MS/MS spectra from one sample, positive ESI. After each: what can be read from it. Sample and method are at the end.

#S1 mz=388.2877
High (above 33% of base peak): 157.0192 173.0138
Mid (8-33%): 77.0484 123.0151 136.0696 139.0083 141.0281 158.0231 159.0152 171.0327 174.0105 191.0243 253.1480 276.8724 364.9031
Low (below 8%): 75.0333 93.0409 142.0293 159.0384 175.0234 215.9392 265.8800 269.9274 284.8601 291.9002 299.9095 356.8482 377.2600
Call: Ranked ion formulas (unconfirmed): C21H42NO3S+ 0.28. RT = 1.3 min

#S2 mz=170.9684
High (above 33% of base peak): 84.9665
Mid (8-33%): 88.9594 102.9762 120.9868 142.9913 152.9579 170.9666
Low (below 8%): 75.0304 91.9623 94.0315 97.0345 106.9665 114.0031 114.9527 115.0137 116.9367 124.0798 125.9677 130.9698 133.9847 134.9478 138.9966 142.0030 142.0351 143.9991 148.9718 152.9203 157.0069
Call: Reads as inorganic or metal-containing ion. RT = 1.3 min

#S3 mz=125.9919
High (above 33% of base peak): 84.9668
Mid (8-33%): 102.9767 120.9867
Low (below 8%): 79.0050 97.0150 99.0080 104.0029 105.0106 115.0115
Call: Reads as inorganic or metal-containing ion. RT = 1.4 min

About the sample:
Instrument: impact
Material: standard mix: sulfamethazine, sulfadimethoxine, sulfachloropyridazine, coumarin-314, sulfamethizole, amitriptyline
Run type: standard
Method: aqueous extract, LC-MS positive
Project: Leishmania major ear infection Apr 2017
Tags: cutaneous leishmaniasis, ear
